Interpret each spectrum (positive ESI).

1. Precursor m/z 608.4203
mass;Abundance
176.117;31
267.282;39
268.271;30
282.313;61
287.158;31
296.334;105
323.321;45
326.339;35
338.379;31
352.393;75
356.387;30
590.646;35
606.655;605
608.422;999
Ion formula probably C36H60NNaO3P+. This ion alone may not settle the call. Retention 9.7 min.

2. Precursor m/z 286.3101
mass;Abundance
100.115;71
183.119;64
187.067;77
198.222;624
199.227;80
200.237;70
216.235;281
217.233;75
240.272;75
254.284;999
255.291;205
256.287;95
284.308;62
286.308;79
Likely formula C18H39NO ([M+H]+, ion C18H40NO+). A better scan would help confirm this. Confidence 0.91. Retention 9.1 min.
Peak formulas, by exact mass: 286.308 precursor | 254.284 C17H36N+ loss of CH4O | 200.237 C13H30N+ loss of C5H10O | 198.222 C13H28N+ loss of C5H12O

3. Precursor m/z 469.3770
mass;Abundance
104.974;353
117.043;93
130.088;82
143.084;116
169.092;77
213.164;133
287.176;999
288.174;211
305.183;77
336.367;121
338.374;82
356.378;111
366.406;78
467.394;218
No annotation. Retention 9.4 min.

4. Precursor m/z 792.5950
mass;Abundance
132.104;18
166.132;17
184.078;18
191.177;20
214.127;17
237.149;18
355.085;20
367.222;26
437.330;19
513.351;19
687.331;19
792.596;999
Ion formula probably C44H83NNaO9+. This ion alone may not settle the call. Retention 9.5 min.

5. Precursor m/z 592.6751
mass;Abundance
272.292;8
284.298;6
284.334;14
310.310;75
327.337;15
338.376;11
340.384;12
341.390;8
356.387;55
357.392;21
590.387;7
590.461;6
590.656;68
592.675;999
Ion formula probably C41H86N+. A better scan would help confirm this. Retention 9.7 min.

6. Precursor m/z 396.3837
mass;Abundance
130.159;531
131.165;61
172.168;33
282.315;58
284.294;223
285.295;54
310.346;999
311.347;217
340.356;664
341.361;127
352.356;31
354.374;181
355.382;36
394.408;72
Ion formula probably C25H50NO2+. A better scan would help confirm this. Retention 9.7 min.

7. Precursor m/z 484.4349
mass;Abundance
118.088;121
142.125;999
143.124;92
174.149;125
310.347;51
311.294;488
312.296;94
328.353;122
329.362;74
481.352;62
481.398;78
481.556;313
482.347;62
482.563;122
The ion is C29H58NO4+. Some main peaks are unassigned, so the spectrum may be mixed. Retention 9.2 min.

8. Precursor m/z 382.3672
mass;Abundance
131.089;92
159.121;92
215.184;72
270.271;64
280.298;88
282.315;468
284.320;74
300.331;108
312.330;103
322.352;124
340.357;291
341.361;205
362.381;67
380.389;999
Ion formula probably C24H48NO2+. Retention 9.4 min.

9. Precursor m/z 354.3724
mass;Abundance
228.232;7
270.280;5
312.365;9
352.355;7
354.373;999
Likely formula C23H47NO ([M+H]+, ion C23H48NO+). Confidence 0.74. Retention 9.3 min.
Possible structures for C23H47NO [M+H]+ (probability): 0.28 N-hexylheptadecanamide, CCCCCCCCCCCCCCCCC(=O)NCCCCCC | 0.18 12-methyl-N-(7-methyloctyl)tridecanamide, CC(C)CCCCCCCCCCC(=O)NCCCCCCC(C)C | 0.16 N-nonyltetradecanamide, CCCCCCCCCCCCCC(=O)NCCCCCCCCC | 0.38 other
Peak formulas, by exact mass: 354.373 precursor | 312.365 C21H46N+ loss of C2H2O | 270.280 C17H36NO+ loss of C6H12 | 228.232 C14H30NO+ loss of C9H18

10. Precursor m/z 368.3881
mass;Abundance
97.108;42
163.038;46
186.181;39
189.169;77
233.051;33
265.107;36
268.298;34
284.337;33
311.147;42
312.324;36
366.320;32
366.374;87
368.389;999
Ion formula probably C24H50NO+. Retention 9.6 min.

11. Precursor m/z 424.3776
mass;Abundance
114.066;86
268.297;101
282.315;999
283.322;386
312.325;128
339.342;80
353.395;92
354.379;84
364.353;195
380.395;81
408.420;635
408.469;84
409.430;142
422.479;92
Ion formula probably C26H50NO3+. Retention 9.3 min.

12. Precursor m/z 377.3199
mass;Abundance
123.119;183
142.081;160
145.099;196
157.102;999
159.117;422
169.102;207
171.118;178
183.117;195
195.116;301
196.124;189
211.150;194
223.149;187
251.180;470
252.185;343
Ion formula probably C28H41+. Confidence 0.75. Retention 8.9 min.
Peak formulas, by exact mass: 251.180 C19H23+ loss of C9H18 | 223.149 C17H19+ loss of C11H22 | 211.150 C16H19+ loss of C12H22 | 196.124 C15H16+• | 183.117 C14H15+ loss of C14H26 | 171.118 C13H15+ | 169.102 C13H13+ | 159.117 C12H15+ | 157.102 C12H13+

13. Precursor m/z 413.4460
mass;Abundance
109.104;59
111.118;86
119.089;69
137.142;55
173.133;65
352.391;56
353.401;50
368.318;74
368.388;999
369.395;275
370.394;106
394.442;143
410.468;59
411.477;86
Ranked ion formulas (unconfirmed): C26H57N2O+ 0.17. Losses from the precursor: C2H7N to 368.388. Low-mass fragments fit 173.133 C13H17+. Retention 9.7 min.

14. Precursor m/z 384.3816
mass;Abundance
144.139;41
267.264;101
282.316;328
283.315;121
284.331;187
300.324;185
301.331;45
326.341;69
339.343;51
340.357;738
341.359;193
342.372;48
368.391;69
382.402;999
Ion formula probably C24H50NO2+. A better scan would help confirm this. Retention 9.3 min.

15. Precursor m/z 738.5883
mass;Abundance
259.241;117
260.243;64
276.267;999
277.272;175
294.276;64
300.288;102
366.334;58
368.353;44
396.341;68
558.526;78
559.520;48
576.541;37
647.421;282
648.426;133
The ion is C43H80NO8+. A better scan would help confirm this. Retention 9.3 min.

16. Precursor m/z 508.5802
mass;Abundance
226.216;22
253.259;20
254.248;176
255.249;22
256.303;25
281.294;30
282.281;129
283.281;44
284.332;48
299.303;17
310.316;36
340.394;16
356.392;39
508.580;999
Ion formula probably C35H74N+. A better scan would help confirm this. Retention 9.6 min.

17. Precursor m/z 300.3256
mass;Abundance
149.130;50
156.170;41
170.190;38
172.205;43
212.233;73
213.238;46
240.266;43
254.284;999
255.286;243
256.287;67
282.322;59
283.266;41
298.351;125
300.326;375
Ranked ion formulas (unconfirmed): C19H42NO+ 0.13. Losses from the precursor: C2H6O to 254.284. Retention 9.4 min.

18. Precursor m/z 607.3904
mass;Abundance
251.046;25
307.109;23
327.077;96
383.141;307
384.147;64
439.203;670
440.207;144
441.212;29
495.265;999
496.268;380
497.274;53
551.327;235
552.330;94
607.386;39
Likely formula C38H55O4P ([M+H]+, ion C38H56O4P+). Likely class: Organic phosphoric acids and derivatives. Confidence 0.84. Retention 9.5 min.
Possible structures for C38H55O4P [M+H]+ (probability): 0.20 CC(C)(C)c1ccc(OP(=O)(Oc2ccc(C(C)(C)C)cc2C(C)(C)C)Oc2ccc(C(C)(C)C)cc2C(C)(C)C)cc1 (in silico) | 0.80 other
Peak formulas, by exact mass: 551.327 C34H48O4P+ loss of C4H8 | 495.265 C30H40O4P+ loss of C8H16 | 439.203 C26H32O4P+ loss of C12H24 | 383.141 C22H24O4P+ | 327.077 C18H16O4P+

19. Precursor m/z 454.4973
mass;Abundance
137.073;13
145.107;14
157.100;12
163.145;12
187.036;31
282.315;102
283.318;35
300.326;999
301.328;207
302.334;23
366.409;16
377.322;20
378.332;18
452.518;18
Ion formula probably C30H64NO+. Confidence 0.81. Retention 8.9 min.
Peak formulas, by exact mass: 300.326 C19H42NO+ loss of C11H22 | 282.315 C19H40N+ loss of C11H24O

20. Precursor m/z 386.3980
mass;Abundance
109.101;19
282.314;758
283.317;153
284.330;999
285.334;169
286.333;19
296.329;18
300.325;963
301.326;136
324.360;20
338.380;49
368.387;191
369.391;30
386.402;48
Ion formula probably C24H52NO2+. This ion alone may not settle the call. Retention 9.4 min.

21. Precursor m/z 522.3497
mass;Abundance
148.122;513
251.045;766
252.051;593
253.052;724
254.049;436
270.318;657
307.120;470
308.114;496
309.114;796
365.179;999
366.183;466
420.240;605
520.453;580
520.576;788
Not annotated. Retention 8.8 min.

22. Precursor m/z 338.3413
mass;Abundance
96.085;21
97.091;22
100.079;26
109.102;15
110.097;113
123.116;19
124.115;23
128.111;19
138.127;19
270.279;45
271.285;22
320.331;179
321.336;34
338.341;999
The ion is C22H44NO+. A better scan would help confirm this. Confidence 0.92. Retention 9.0 min.
Peak formulas, by exact mass: 338.341 precursor | 320.331 C22H42N+ loss of H2O | 270.279 C17H36NO+ loss of C5H8 | 138.127 C9H16N+ | 123.116 C9H15+ | 110.097 C7H12N+ | 109.102 C8H13+

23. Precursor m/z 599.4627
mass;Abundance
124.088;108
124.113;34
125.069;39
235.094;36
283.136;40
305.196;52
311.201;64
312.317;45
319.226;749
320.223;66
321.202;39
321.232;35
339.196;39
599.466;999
Likely formula C36H64O5 ([M+Na]+, ion C36H64NaO5+). A better scan would help confirm this. Confidence 0.71. Retention 8.8 min.
Peak formulas, by exact mass: 599.466 precursor | 235.094 C11H16NaO4+

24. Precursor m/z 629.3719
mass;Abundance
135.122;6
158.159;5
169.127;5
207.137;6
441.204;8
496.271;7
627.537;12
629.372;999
Ion formula probably C38H55NaO4P+. This ion alone may not settle the call. Retention 9.5 min.

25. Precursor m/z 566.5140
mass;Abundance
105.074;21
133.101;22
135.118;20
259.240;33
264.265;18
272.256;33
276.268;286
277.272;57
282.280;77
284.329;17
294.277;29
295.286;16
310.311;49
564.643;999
Ion formula probably C35H68NO4+. This ion alone may not settle the call. Some main peaks are unassigned, so the spectrum may be mixed. Retention 9.4 min.

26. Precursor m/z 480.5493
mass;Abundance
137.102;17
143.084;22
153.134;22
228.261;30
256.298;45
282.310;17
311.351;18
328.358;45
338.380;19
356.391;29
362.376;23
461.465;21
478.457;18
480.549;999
Ion formula probably C33H70N+. Retention 9.3 min.

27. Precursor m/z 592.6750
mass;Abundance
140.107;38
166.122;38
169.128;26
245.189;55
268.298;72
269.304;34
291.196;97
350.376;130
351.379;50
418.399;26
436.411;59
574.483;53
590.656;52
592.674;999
The ion is C41H86N+. A better scan would help confirm this. Retention 9.1 min.

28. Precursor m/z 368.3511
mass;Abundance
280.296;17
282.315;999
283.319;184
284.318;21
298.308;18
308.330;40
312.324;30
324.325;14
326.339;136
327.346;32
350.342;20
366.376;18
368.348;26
The ion is C23H46NO2+. A better scan would help confirm this. Confidence 0.96. Retention 9.0 min.
Peak formulas, by exact mass: 282.315 C19H40N+ loss of C4H6O2

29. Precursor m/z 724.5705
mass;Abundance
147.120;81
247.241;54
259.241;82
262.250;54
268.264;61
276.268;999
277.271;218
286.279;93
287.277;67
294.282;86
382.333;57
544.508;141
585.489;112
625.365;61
Likely formula C42H77NO8 ([M+H]+, ion C42H78NO8+). Likely class: Sphingolipids. Confidence 0.88. Retention 9.0 min.
Peak formulas, by exact mass: 382.333 C23H44NO3+ | 294.282 C19H36NO+ | 276.268 C19H34N+ | 268.264 C17H34NO+

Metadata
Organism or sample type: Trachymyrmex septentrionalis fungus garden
Instrument: maXis
Method: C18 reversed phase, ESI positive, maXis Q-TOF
Extract: dichloromethane:methanol 2:1
Material: fungus garden
Study: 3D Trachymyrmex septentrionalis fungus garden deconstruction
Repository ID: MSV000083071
